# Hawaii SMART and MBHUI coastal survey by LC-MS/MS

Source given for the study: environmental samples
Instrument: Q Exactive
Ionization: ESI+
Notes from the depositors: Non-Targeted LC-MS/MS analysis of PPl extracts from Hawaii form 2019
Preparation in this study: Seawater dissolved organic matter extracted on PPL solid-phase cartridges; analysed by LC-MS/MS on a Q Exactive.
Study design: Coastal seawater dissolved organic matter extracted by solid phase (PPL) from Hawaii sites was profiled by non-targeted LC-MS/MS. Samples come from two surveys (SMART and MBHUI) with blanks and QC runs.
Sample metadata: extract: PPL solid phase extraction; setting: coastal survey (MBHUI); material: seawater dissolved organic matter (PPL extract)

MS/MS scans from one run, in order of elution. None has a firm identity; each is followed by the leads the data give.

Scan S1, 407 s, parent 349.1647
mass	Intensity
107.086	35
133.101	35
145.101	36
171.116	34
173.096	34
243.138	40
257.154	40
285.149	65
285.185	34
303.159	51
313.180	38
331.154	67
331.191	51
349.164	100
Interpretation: C19H25O6+; most likely C19H24O6 as [M+H]+. No structure assigned. Estimated probability 0.87.
Annotated peaks: 107.086 = C8H11+; 133.101 = C10H13+; 145.101 = C11H13+; 171.116 = C13H15+; 173.096 = C12H13O+; 243.138 = C16H19O2+; 257.154 = C17H21O2+; 285.149 = C18H21O3+; 303.159 = C18H23O4+; 349.164 = precursor

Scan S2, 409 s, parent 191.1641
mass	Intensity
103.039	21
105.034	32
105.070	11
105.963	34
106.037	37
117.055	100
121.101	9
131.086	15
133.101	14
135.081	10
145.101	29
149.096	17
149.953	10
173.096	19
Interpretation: Best ion formula, uncertain: C10H23O3+. This spectrum alone may not be enough to confirm it. Some main peaks are unassigned, so the spectrum may be mixed.

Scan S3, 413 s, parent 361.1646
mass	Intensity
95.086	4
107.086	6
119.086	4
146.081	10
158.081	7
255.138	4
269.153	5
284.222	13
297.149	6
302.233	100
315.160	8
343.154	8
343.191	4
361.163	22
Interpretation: C20H25O6+; most likely C20H24O6 as [M+H]+. No structure assigned. Some main peaks are unassigned, so the spectrum may be mixed.

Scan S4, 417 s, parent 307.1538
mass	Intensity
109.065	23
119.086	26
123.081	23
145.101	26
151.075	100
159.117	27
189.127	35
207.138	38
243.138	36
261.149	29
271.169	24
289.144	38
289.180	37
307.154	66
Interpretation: C17H23O5+; most likely C17H22O5 as [M+H]+. No structure assigned. Estimated probability 0.78.
Chance of each structure for C17H22O5 [M+H]+: Tenulin, CC1CC2OC(=O)C3(C)C2C(OC3(C)O)C2(C)C(=O)C=CC12 (10%); Arnicolide A, CC(=O)OC1C2C(CC(C)C3C=CC(=O)C31C)OC(=O)C2C (4%); none of these (86%)
Annotated peaks: 109.065 = C7H9O+; 119.086 = C9H11+; 123.081 = C8H11O+; 145.101 = C11H13+; 151.075 = C9H11O2+; 159.117 = C12H15+; 189.127 = C13H17O+; 207.138 = C13H19O2+; 243.138 = C16H19O2+; 261.149 = C16H21O3+; 289.144 = C17H21O4+; 307.154 = precursor

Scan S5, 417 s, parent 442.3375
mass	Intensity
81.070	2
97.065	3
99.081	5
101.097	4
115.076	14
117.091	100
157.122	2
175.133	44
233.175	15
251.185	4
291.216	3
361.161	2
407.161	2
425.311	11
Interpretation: [M+NH4]+ of C21H44O8, probably PPG (7), CC(O)COC(C)COC(C)COC(C)COC(C)COC(C)COC(C)CO. Class: Organooxygen compounds. Estimated probability 0.75.
Chance of each structure for C21H44O8 [M+NH4]+: PPG (7), CC(O)COC(C)COC(C)COC(C)COC(C)COC(C)COC(C)CO (75%); CC(O)COCC(C)OCC(C)OCC(C)OCC(C)OCC(C)OCC(C)O (4%); none of these (21%)
Annotated peaks: 99.081 = C6H11O+; 115.076 = C6H11O2+; 117.091 = C6H13O2+; 175.133 = C9H19O3+; 233.175 = C12H25O4+

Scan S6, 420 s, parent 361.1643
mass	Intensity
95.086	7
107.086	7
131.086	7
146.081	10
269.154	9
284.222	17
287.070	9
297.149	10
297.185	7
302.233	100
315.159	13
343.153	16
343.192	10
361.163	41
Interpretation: C20H25O6+; most likely C20H24O6 as [M+H]+. No structure assigned. Some main peaks are unassigned, so the spectrum may be mixed.

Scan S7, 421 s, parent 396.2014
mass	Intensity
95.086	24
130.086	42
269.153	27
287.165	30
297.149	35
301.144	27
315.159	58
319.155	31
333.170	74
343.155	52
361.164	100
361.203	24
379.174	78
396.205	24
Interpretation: Composition C20H30NO7+; not identified further. Estimated probability 1.00.
Annotated peaks: 95.086 = C7H11+; 287.165 = C18H23O3+; 297.149 = C19H21O3+; 301.144 = C18H21O4+; 315.159 = C19H23O4+; 319.155 = C18H23O5+; 333.170 = C19H25O5+; 343.155 = C20H23O5+; 396.205 = precursor

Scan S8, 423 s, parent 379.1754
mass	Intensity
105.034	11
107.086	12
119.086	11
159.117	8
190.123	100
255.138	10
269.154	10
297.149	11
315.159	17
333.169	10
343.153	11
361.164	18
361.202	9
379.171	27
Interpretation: C20H27O7+; most likely C20H26O7 as [M+H]+. No structure assigned.

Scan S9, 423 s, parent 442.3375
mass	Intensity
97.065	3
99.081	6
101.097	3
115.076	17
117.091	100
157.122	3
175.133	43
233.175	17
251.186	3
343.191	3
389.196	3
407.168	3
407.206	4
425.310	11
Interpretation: [M+NH4]+ of C21H44O8, probably PPG (7), CC(O)COC(C)COC(C)COC(C)COC(C)COC(C)COC(C)CO. Class: Organooxygen compounds. Estimated probability 0.74.
Chance of each structure for C21H44O8 [M+NH4]+: PPG (7), CC(O)COC(C)COC(C)COC(C)COC(C)COC(C)COC(C)CO (74%); CC(O)COCC(C)OCC(C)OCC(C)OCC(C)OCC(C)OCC(C)O (4%); none of these (22%)
Annotated peaks: 99.081 = C6H11O+; 115.076 = C6H11O2+; 117.091 = C6H13O2+; 175.133 = C9H19O3+; 233.175 = C12H25O4+

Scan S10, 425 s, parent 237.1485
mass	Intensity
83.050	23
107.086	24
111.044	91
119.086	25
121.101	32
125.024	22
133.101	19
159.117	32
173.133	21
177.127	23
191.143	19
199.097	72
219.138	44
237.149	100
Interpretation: C14H21O3+; most likely C14H20O3 as [M+H]+. No structure assigned. Estimated probability 0.86.
Annotated peaks: 83.050 = C5H7O+; 107.086 = C8H11+; 111.044 = C6H7O2+; 119.086 = C9H11+; 121.101 = C9H13+; 125.024 = C6H5O3+; 133.101 = C10H13+; 159.117 = C12H15+; 173.133 = C13H17+; 177.127 = C12H17O+; 191.143 = C13H19O+; 219.138 = C14H19O2+; 237.149 = precursor

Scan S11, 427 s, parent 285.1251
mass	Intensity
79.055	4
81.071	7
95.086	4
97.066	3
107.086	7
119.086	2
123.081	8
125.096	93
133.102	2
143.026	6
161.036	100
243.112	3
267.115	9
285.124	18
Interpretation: Best ion formula, uncertain: C16H17N2O3+.

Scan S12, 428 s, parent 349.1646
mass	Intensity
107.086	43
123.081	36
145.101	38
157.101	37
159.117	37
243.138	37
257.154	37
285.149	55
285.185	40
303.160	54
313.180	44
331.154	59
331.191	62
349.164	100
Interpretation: C19H25O6+; most likely C19H24O6 as [M+H]+. No structure assigned. Estimated probability 0.86.
Annotated peaks: 107.086 = C8H11+; 123.081 = C8H11O+; 145.101 = C11H13+; 157.101 = C12H13+; 159.117 = C12H15+; 243.138 = C16H19O2+; 257.154 = C17H21O2+; 285.149 = C18H21O3+; 303.160 = C18H23O4+; 349.164 = precursor

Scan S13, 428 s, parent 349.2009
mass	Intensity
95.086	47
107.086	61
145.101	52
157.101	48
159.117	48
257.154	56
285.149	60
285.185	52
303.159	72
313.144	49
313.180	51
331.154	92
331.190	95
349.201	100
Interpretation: C20H29O5+; most likely C20H28O5 as [M+H]+. No structure assigned. Estimated probability 0.79.
Annotated peaks: 95.086 = C7H11+; 107.086 = C8H11+; 145.101 = C11H13+; 157.101 = C12H13+; 159.117 = C12H15+; 257.154 = C17H21O2+; 285.149 = C18H21O3+; 285.185 = C19H25O2+; 303.159 = C18H23O4+; 313.180 = C20H25O3+; 331.190 = C20H27O4+; 349.201 = precursor

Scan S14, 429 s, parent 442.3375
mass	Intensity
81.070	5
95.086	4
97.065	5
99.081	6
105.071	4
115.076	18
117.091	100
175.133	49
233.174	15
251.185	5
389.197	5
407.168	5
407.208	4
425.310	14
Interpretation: [M+NH4]+ of C21H44O8, probably PPG (7), CC(O)COC(C)COC(C)COC(C)COC(C)COC(C)COC(C)CO. Class: Organooxygen compounds. Estimated probability 0.73.
Chance of each structure for C21H44O8 [M+NH4]+: PPG (7), CC(O)COC(C)COC(C)COC(C)COC(C)COC(C)COC(C)CO (73%); CC(O)COCC(C)OCC(C)OCC(C)OCC(C)OCC(C)OCC(C)O (4%); none of these (23%)
Annotated peaks: 81.070 = C6H9+; 95.086 = C7H11+; 97.065 = C6H9O+; 99.081 = C6H11O+; 105.071 = C8H9+; 115.076 = C6H11O2+; 117.091 = C6H13O2+; 175.133 = C9H19O3+; 251.185 = C12H27O5+

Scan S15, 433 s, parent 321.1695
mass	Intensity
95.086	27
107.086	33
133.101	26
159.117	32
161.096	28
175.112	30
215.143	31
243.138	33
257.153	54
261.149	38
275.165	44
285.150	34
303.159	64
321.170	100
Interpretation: C18H25O5+; most likely C18H24O5 as [M+H]+. No structure assigned. Estimated probability 0.88.
Annotated peaks: 95.086 = C7H11+; 107.086 = C8H11+; 133.101 = C10H13+; 159.117 = C12H15+; 161.096 = C11H13O+; 175.112 = C12H15O+; 215.143 = C15H19O+; 243.138 = C16H19O2+; 261.149 = C16H21O3+; 275.165 = C17H23O3+; 285.150 = C18H21O3+; 303.159 = C18H23O4+; 321.170 = precursor

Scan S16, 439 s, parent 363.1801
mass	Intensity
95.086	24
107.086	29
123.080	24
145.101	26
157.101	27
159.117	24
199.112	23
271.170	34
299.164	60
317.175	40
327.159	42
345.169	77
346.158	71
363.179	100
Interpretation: C20H27O6+; most likely C20H26O6 as [M+H]+. No structure assigned. Estimated probability 0.91.
Annotated peaks: 95.086 = C7H11+; 107.086 = C8H11+; 123.080 = C8H11O+; 145.101 = C11H13+; 157.101 = C12H13+; 159.117 = C12H15+; 199.112 = C14H15O+; 271.170 = C18H23O2+; 299.164 = C19H23O3+; 317.175 = C19H25O4+; 327.159 = C20H23O4+; 363.179 = precursor

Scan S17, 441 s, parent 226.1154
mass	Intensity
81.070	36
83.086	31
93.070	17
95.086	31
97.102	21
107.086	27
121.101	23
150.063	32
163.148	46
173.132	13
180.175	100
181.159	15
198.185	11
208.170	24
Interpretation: Unassigned.

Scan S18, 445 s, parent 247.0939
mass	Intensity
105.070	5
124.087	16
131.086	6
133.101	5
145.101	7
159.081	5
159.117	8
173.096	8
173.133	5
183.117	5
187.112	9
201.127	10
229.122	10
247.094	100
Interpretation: C12H16NaO4+; most likely C12H16O4 as [M+Na]+. No structure assigned. Estimated probability 0.85.
Annotated peaks: 105.070 = C8H9+; 131.086 = C10H11+; 133.101 = C10H13+; 145.101 = C11H13+; 159.081 = C11H11O+; 173.096 = C12H13O+; 247.094 = precursor

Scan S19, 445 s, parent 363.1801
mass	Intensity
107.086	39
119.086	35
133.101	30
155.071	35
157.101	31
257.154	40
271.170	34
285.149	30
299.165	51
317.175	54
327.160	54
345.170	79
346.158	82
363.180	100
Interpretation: C20H27O6+; most likely C20H26O6 as [M+H]+. No structure assigned. Estimated probability 0.85.
Annotated peaks: 107.086 = C8H11+; 119.086 = C9H11+; 133.101 = C10H13+; 155.071 = C8H11O3+; 157.101 = C12H13+; 257.154 = C17H21O2+; 271.170 = C18H23O2+; 285.149 = C18H21O3+; 299.165 = C19H23O3+; 317.175 = C19H25O4+; 327.160 = C20H23O4+; 345.170 = C20H25O5+; 363.180 = precursor

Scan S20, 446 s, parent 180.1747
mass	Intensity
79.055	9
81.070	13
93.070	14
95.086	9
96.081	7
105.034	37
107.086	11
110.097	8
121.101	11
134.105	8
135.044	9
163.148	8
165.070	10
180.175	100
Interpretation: Composition C12H22N+; not identified further. Possibly formed in the source. Estimated probability 1.00.
Annotated peaks: 79.055 = C6H7+; 81.070 = C6H9+; 93.070 = C7H9+; 95.086 = C7H11+; 96.081 = C6H10N+; 107.086 = C8H11+; 110.097 = C7H12N+; 121.101 = C9H13+; 163.148 = C12H19+; 180.175 = precursor

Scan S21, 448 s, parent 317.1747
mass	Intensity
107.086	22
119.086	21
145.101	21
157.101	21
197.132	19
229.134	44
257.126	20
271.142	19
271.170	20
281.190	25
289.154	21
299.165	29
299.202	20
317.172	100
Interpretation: Precursor loses H2O to 299.165, CH2O2 to 271.170. Fragments with one fitting formula: 157.101 C12H13+, 145.101 C11H13+, 119.086 C9H11+, 107.086 C8H11+.

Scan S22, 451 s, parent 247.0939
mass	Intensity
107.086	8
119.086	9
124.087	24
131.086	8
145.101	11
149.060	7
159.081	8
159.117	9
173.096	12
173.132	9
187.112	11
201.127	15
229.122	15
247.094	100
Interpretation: C12H16NaO4+; most likely C12H16O4 as [M+Na]+. No structure assigned. Estimated probability 0.85.
Annotated peaks: 107.086 = C8H11+; 119.086 = C9H11+; 131.086 = C10H11+; 145.101 = C11H13+; 149.060 = C9H9O2+; 159.081 = C11H11O+; 173.096 = C12H13O+; 247.094 = precursor

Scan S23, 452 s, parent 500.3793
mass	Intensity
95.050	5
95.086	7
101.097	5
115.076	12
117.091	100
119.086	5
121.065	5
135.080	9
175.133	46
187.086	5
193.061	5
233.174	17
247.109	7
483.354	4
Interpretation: Likely PPG (8), CC(O)COC(C)COC(C)COC(C)COC(C)COC(C)COC(C)COC(C)CO or a close isomer (C24H50O9, [M+NH4]+). Class: Organooxygen compounds. Estimated probability 0.79.
Chance of each structure for C24H50O9 [M+NH4]+: PPG (8), CC(O)COC(C)COC(C)COC(C)COC(C)COC(C)COC(C)COC(C)CO (21%); none of these (79%)
Annotated peaks: 95.050 = C6H7O+; 95.086 = C7H11+; 101.097 = C6H13O+; 115.076 = C6H11O2+; 117.091 = C6H13O2+; 119.086 = C9H11+; 121.065 = C8H9O+; 135.080 = C9H11O+; 175.133 = C9H19O3+; 483.354 = C24H51O9+

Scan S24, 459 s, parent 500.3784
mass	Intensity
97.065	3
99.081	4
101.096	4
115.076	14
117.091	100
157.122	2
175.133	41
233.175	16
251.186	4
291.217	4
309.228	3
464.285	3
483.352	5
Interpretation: [M+NH4]+ of C24H50O9, probably PPG (8), CC(O)COC(C)COC(C)COC(C)COC(C)COC(C)COC(C)COC(C)CO. Class: Organooxygen compounds. Estimated probability 0.77.
Chance of each structure for C24H50O9 [M+NH4]+: PPG (8), CC(O)COC(C)COC(C)COC(C)COC(C)COC(C)COC(C)COC(C)CO (77%); OCCCOCCCOCCCOCCCOCCCOCCCOCCCOCCCO (5%); CC(O)COC(C)COC(C)COC(C)COCC(C)OCC(C)OCC(C)OCC(C)O (4%); none of these (14%)
Annotated peaks: 99.081 = C6H11O+; 101.096 = C6H13O+; 115.076 = C6H11O2+; 117.091 = C6H13O2+; 175.133 = C9H19O3+; 233.175 = C12H25O4+

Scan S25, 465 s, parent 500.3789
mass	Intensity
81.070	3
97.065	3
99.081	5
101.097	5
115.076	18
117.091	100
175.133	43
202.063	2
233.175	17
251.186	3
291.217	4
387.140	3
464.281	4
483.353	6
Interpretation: [M+NH4]+ of C24H50O9, probably PPG (8), CC(O)COC(C)COC(C)COC(C)COC(C)COC(C)COC(C)COC(C)CO. Class: Organooxygen compounds. Estimated probability 0.76.
Chance of each structure for C24H50O9 [M+NH4]+: PPG (8), CC(O)COC(C)COC(C)COC(C)COC(C)COC(C)COC(C)COC(C)CO (76%); OCCCOCCCOCCCOCCCOCCCOCCCOCCCOCCCO (5%); CC(O)COC(C)COC(C)COC(C)COCC(C)OCC(C)OCC(C)OCC(C)O (4%); none of these (15%)
Annotated peaks: 99.081 = C6H11O+; 101.097 = C6H13O+; 115.076 = C6H11O2+; 117.091 = C6H13O2+; 175.133 = C9H19O3+; 233.175 = C12H25O4+

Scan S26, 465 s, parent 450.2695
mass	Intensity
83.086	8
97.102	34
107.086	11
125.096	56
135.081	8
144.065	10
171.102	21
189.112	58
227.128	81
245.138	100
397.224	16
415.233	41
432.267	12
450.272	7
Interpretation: Best ion formula, uncertain: C21H40NO9+.
Annotated peaks: 83.086 = C6H11+; 97.102 = C7H13+; 107.086 = C8H11+; 125.096 = C8H13O+; 135.081 = C9H11O+; 171.102 = C9H15O3+; 189.112 = C9H17O4+; 227.128 = C12H19O4+; 245.138 = C12H21O5+; 397.224 = C21H33O7+; 415.233 = C21H35O8+; 450.272 = precursor

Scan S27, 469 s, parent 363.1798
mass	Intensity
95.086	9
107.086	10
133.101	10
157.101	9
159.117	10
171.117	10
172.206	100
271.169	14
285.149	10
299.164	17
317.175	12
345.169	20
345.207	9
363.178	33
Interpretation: C20H27O6+; most likely C20H26O6 as [M+H]+. No structure assigned.

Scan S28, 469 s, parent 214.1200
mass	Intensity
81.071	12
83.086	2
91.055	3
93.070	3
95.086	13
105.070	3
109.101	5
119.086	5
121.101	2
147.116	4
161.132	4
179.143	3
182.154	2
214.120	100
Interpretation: Best ion formula, uncertain: C12H17NNaO+. Estimated probability 0.59.
Annotated peaks: 81.071 = C6H9+; 83.086 = C6H11+; 91.055 = C7H7+; 93.070 = C7H9+; 95.086 = C7H11+; 105.070 = C8H9+; 109.101 = C8H13+; 119.086 = C9H11+; 121.101 = C9H13+; 147.116 = C11H15+; 161.132 = C12H17+; 214.120 = precursor

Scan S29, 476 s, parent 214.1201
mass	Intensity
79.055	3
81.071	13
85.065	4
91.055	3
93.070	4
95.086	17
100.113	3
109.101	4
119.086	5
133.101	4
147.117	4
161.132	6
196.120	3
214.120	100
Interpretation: Best ion formula, uncertain: C12H17NNaO+. Estimated probability 0.59.
Annotated peaks: 79.055 = C6H7+; 81.071 = C6H9+; 85.065 = C5H9O+; 91.055 = C7H7+; 93.070 = C7H9+; 95.086 = C7H11+; 100.113 = C6H14N+; 109.101 = C8H13+; 119.086 = C9H11+; 133.101 = C10H13+; 147.117 = C11H15+; 161.132 = C12H17+; 214.120 = precursor
